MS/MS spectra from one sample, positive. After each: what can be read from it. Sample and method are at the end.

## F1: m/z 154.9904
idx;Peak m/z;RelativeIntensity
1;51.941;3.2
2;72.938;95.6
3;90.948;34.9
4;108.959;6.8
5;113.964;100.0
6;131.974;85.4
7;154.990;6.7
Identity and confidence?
Reads as inorganic or metal-containing ion. Confidence 0.80. RT = 2.5 min

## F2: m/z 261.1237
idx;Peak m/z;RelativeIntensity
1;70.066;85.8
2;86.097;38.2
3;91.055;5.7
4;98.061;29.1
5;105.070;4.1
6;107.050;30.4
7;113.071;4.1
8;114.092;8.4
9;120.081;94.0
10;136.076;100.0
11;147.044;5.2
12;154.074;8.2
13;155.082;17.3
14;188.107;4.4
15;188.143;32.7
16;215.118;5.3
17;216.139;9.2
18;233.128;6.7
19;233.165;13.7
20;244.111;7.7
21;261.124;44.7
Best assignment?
[M+H]+ of C14H16N2O3; probably cyclo(tyrosyl-prolyl), O=C1NC(Cc2ccc(O)cc2)C(=O)N2CCCC12 or a near isomer. Likely class: Carboxylic acids and derivatives. Confidence 0.90. RT = 2.7 min.
Possible structures for C14H16N2O3 [M+H]+ (probability): cyclo(tyrosyl-prolyl), O=C1NC(Cc2ccc(O)cc2)C(=O)N2CCCC12: 90% | O=C1NC2CCCN(C2=O)C1Cc1ccc(O)cc1: 6% | not listed: 4%
Fragment ions: m/z 70.066 C4H8N+ | m/z 86.097 C5H12N+ | m/z 91.055 C7H7+ | m/z 98.061 C5H8NO+ | m/z 105.070 C8H9+ | m/z 107.050 C7H7O+ | m/z 113.071 C5H9N2O+ | m/z 114.092 C6H12NO+ | m/z 120.081 C8H10N+ | m/z 136.076 C8H10NO+ | m/z 147.044 C9H7O2+ | m/z 155.082 C7H11N2O2+ | m/z 188.107 C12H14NO+ (loss of C2H3NO2) | m/z 215.118 C13H15N2O+ (loss of CH2O2) | m/z 233.128 C13H17N2O2+ (loss of CO) | m/z 261.124 C14H17N2O3+ precursor

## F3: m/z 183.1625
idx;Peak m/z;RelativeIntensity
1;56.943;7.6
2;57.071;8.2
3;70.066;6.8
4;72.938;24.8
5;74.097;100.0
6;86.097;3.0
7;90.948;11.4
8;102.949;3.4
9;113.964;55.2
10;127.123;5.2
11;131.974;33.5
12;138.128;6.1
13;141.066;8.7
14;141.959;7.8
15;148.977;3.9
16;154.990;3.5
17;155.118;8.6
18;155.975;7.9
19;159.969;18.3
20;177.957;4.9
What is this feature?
By mass alone: 138.128 C9H16N+. RT = 2.5 min

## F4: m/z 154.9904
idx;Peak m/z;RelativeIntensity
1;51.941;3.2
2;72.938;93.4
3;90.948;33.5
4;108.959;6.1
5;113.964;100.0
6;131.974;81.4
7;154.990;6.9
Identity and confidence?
Reads as inorganic or metal-containing ion. Confidence 0.80. RT = 2.7 min

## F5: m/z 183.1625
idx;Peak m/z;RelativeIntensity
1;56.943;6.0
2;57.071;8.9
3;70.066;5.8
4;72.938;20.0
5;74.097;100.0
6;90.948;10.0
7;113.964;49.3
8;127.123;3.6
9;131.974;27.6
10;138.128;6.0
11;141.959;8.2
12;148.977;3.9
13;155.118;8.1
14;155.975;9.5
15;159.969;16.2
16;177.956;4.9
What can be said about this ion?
By mass alone: 138.128 C9H16N+. RT = 2.4 min

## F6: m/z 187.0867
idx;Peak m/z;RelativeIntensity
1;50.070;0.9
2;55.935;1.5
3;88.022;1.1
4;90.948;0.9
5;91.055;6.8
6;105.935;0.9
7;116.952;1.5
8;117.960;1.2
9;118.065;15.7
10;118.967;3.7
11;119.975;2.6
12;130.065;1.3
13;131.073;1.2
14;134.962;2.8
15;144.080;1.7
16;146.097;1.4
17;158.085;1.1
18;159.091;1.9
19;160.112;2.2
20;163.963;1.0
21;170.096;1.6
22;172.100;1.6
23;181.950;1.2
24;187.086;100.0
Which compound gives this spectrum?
Ion formula probably C11H11N2O+. Confidence 0.81. RT = 2.5 min.
Possible structures for C11H10N2O [M+H]+ (probability): 4-benzylidene-2-methyl-1H-imidazol-5-one, CC1=NC(=Cc2ccccc2)C(=O)N1: 19% | not listed: 81%
Fragment ions: m/z 91.055 C7H7+ (loss of C4H4N2O) | m/z 118.065 C8H8N+ (loss of C3H3NO) | m/z 130.065 C9H8N+ (loss of C2H3NO) | m/z 144.080 C10H10N+ (loss of HNCO) | m/z 187.086 C11H11N2O+ precursor

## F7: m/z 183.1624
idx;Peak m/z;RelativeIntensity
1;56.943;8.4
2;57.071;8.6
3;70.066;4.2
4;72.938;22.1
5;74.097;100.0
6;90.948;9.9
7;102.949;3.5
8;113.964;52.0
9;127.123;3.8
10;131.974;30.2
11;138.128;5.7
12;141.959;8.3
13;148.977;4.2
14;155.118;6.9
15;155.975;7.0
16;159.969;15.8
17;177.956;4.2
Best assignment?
By mass alone: 138.128 C9H16N+. RT = 2.6 min

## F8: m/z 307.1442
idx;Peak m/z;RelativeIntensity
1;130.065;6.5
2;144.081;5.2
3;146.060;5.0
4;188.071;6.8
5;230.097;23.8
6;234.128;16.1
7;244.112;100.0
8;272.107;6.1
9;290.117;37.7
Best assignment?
[M+H]+ of C19H18N2O2, probably O=C(O)C1Cc2c([nH]c3ccccc23)C(Cc2ccccc2)N1. Confidence 0.70. RT = 2.4 min.
Possible structures for C19H18N2O2 [M+H]+ (probability): O=C(O)C1Cc2c([nH]c3ccccc23)C(Cc2ccccc2)N1: 70% | not listed: 30%
Fragment ions: m/z 130.065 C9H8N+ indolylmethyl (quinolinium) | m/z 144.081 C10H10N+ | m/z 146.060 C9H8NO+ | m/z 188.071 C11H10NO2+ | m/z 230.097 C17H12N+ (loss of C2H7NO2) | m/z 234.128 C17H16N+ (loss of C2H3NO2) | m/z 244.112 C18H14N+ (loss of CH5NO2) | m/z 272.107 C19H14NO+ (loss of H2O + NH3) | m/z 290.117 C19H16NO2+ (loss of NH3)

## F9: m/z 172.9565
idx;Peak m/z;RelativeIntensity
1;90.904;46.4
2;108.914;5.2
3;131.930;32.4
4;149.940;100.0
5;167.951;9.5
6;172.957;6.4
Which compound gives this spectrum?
Reads as inorganic or metal-containing ion. Confidence 0.80. RT = 2.3 min

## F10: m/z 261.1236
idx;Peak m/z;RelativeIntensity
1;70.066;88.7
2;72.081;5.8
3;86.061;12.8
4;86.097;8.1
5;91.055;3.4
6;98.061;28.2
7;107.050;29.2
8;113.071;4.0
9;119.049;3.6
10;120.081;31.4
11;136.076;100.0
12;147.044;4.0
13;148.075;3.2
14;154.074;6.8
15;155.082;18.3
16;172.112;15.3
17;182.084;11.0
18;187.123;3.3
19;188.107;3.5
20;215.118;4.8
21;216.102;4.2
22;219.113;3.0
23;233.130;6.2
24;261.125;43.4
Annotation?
[M+H]+ of C14H16N2O3; probably cyclo(tyrosyl-prolyl), O=C1NC(Cc2ccc(O)cc2)C(=O)N2CCCC12 or a near isomer. Likely class: Carboxylic acids and derivatives. Confidence 0.85. RT = 2.5 min.
Possible structures for C14H16N2O3 [M+H]+ (probability): cyclo(tyrosyl-prolyl), O=C1NC(Cc2ccc(O)cc2)C(=O)N2CCCC12: 85% | not listed: 15%
Fragment ions: m/z 70.066 C4H8N+ | m/z 72.081 C4H10N+ | m/z 86.061 C4H8NO+ | m/z 86.097 C5H12N+ | m/z 98.061 C5H8NO+ | m/z 107.050 C7H7O+ | m/z 120.081 C8H10N+ | m/z 136.076 C8H10NO+ | m/z 147.044 C9H7O2+ | m/z 155.082 C7H11N2O2+ | m/z 172.112 C12H14N+ (loss of C2H3NO3) | m/z 182.084 C12H10N2+• | m/z 215.118 C13H15N2O+ (loss of CH2O2) | m/z 216.102 C13H14NO2+ (loss of CH3NO) | m/z 233.130 C13H17N2O2+ (loss of CO) | m/z 261.125 C14H17N2O3+ precursor

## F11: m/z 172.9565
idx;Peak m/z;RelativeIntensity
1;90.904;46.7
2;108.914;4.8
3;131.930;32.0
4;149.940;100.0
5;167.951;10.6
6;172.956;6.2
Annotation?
Reads as inorganic or metal-containing ion. Confidence 0.80. RT = 2.5 min

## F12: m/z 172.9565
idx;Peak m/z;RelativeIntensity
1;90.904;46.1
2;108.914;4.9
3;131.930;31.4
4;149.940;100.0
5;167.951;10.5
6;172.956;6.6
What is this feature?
Reads as inorganic or metal-containing ion. Confidence 0.80. RT = 2.6 min

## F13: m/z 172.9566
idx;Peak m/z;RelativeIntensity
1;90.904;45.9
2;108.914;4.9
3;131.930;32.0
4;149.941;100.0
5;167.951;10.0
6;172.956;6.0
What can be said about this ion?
Reads as inorganic or metal-containing ion. Confidence 0.80. RT = 2.4 min

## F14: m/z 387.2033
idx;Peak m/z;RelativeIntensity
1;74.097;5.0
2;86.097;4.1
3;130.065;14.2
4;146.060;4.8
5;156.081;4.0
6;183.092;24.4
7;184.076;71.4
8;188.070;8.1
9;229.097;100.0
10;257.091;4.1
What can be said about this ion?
Tentative formulas, best first: C20H27N4O4+ (78% of fragment height). If right, neutral C20H26N4O4, [M+H]+. Assuming C20H27N4O4+: fragments: 229.097 C13H13N2O2+, 188.070 C11H10NO2+, 184.076 C12H10NO+, 183.092 C12H11N2+, 156.081 C11H10N+, 146.060 C9H8NO+, 130.065 C9H8N+, 86.097 C5H12N+, 74.097 C4H12N+. RT = 2.3 min

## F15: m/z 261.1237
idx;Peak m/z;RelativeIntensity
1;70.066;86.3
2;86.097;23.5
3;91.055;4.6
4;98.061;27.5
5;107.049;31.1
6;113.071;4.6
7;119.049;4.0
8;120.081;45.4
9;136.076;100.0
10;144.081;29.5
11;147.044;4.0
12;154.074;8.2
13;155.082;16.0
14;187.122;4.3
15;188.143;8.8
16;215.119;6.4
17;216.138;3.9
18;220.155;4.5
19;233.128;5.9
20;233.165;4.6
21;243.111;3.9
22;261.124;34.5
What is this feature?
[M+H]+ of C14H16N2O3; probably cyclo(tyrosyl-prolyl), O=C1NC(Cc2ccc(O)cc2)C(=O)N2CCCC12 or a near isomer. Confidence 0.89. RT = 2.4 min.
Possible structures for C14H16N2O3 [M+H]+ (probability): cyclo(tyrosyl-prolyl), O=C1NC(Cc2ccc(O)cc2)C(=O)N2CCCC12: 89% | O=C1NC2CCCN(C2=O)C1Cc1ccc(O)cc1: 6% | not listed: 5%
Fragment ions: m/z 70.066 C4H8N+ | m/z 86.097 C5H12N+ | m/z 91.055 C7H7+ | m/z 98.061 C5H8NO+ | m/z 107.049 C7H7O+ | m/z 113.071 C5H9N2O+ | m/z 120.081 C8H10N+ | m/z 136.076 C8H10NO+ | m/z 144.081 C10H10N+ | m/z 147.044 C9H7O2+ | m/z 155.082 C7H11N2O2+ | m/z 215.119 C13H15N2O+ (loss of CH2O2) | m/z 233.128 C13H17N2O2+ (loss of CO) | m/z 261.124 C14H17N2O3+ precursor

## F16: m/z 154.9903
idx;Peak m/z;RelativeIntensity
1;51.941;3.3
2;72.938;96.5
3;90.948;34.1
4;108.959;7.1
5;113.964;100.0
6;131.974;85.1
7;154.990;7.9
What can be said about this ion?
Reads as inorganic or metal-containing ion. Confidence 0.80. RT = 2.6 min

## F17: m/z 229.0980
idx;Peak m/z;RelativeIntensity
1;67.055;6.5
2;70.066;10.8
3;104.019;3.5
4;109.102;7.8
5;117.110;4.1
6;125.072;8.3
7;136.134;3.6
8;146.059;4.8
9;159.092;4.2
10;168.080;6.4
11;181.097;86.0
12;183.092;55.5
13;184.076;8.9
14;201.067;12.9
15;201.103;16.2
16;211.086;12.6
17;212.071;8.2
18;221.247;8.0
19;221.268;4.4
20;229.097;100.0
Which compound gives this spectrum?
Ion formula probably C13H13N2O2+. This scan alone may not settle the call. Confidence 0.74. RT = 2.3 min.
Possible structures for C13H12N2O2 [M+H]+ (probability): N-(2-ethynylphenyl)-5-oxopyrrolidine-2-carboxamide, C#Cc1ccccc1NC(=O)C1CCC(=O)N1: 17% | 3-(1H-indol-3-yl)piperidine-2,6-dione, O=C1CCC(c2c[nH]c3ccccc23)C(=O)N1: 8% | not listed: 75%
Fragment ions: m/z 67.055 C5H7+ | m/z 70.066 C4H8N+ | m/z 125.072 C6H9N2O+ | m/z 146.059 C9H8NO+ (loss of C4H5NO) | m/z 159.092 C10H11N2+ (loss of C3H2O2) | m/z 168.080 C12H10N+ (loss of CH3NO2) | m/z 183.092 C12H11N2+ (loss of CH2O2) | m/z 184.076 C12H10NO+ (loss of CH3NO) | m/z 201.067 C11H9N2O2+ (loss of C2H4) | m/z 201.103 C12H13N2O+ (loss of CO) | m/z 211.086 C13H11N2O+ (loss of H2O) | m/z 212.071 C13H10NO2+ (loss of NH3) | m/z 229.097 C13H13N2O2+ precursor

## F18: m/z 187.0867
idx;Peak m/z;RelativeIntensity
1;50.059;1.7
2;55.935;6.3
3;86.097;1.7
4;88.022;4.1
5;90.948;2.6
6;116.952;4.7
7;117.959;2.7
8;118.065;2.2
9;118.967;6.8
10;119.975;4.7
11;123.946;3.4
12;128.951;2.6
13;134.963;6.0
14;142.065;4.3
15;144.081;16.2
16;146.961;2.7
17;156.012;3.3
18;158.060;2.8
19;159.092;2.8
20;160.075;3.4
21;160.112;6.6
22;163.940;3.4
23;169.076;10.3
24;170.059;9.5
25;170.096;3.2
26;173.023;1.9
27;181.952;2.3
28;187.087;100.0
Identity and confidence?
Likely formula C11H10N2O ([M+H]+, ion C11H11N2O+). RT = 2.2 min

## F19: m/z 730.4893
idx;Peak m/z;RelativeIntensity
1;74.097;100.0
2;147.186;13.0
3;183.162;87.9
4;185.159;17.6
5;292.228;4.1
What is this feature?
Tentative formulas, best first: C42H68NO9+ (64% of fragment height). If right, neutral C42H67NO9, [M+H]+. Assuming C42H68NO9+: peaks explained: 292.228 C18H30NO2+, 74.097 C4H12N+. RT = 2.6 min

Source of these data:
Organism: Bacillus subtilis
Sample: treatment: sulfamethoxazole
Dataset: ChemProp2-Xenobiotic Metabolism
Tags: xenobiotic, sulfamethoxazole, sulfadimethoxine, asulam
Accession: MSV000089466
